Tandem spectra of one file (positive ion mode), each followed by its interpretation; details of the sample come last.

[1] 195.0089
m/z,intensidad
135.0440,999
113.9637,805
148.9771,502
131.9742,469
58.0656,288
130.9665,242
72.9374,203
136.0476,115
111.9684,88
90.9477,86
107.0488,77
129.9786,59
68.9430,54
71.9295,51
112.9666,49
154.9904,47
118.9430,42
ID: Reads as inorganic or metal-containing ion. Confidence 0.80. Observed at 539 s.

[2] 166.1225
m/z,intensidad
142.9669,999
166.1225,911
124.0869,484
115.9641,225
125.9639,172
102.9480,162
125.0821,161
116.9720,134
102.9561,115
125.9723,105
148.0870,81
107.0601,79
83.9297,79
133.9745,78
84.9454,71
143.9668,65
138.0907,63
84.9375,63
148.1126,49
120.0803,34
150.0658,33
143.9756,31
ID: Best ion formula, uncertain: C10H16NO+. This spectrum alone may not be enough to confirm it. Some main peaks are unassigned, so the spectrum may be mixed. Observed at 546 s.

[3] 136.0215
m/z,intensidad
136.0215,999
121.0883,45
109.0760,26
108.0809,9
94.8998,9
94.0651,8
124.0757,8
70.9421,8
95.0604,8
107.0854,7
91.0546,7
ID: Best ion formula, uncertain: C7H6NS+. This spectrum alone may not be enough to confirm it. Observed at 537 s.

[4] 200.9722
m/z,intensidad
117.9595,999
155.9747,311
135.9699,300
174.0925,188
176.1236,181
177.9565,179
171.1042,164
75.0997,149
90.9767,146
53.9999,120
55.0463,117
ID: Reads as inorganic or metal-containing ion. Confidence 0.80. Observed at 537 s.

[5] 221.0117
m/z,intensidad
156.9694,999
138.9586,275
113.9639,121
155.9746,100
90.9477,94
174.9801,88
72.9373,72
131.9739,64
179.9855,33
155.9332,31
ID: Reads as inorganic or metal-containing ion. Confidence 0.80. Observed at 540 s.

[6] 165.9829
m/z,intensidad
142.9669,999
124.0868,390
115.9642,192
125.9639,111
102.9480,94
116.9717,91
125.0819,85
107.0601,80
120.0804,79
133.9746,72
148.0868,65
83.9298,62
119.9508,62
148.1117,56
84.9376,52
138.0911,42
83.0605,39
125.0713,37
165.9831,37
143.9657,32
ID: Reads as inorganic or metal-containing ion. A better scan would help confirm this. Confidence 0.78. Observed at 542 s.

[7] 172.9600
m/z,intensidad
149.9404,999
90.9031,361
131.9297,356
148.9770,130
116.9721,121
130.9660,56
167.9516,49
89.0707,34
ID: Reads as inorganic or metal-containing ion. Confidence 0.80. Observed at 548 s.

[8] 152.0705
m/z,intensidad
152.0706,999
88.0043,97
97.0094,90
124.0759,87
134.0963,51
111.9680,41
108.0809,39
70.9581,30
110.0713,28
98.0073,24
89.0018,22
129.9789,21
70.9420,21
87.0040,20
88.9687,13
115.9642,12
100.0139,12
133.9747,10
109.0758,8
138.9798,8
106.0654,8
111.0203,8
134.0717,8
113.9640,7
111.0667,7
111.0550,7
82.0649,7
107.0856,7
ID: Likely formula C8H9NO2 ([M+H]+, ion C8H10NO2+). Observed at 541 s.

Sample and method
Source: Rattus norvegicus
MS platform: Q Exactive
Preparation in this study: Plasma extracted with methanol-water (4:1); reverse-phase C18 LC-MS/MS, positive electrospray, Q Exactive.
Study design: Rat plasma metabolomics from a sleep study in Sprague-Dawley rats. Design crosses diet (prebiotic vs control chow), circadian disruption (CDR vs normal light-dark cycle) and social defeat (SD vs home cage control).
Run details: latitude and longitude as deposited: 40.10 N, 102.50 W; light cycle: normal light-dark; method: C18 reverse phase, positive mode, Q Exactive; time: day 60; extract: methanol-water (4:1); treatment: prebiotic diet; strain: Sprague-Dawley; material: blood plasma
Study: ONR Primary - Rat - plasma
MassIVE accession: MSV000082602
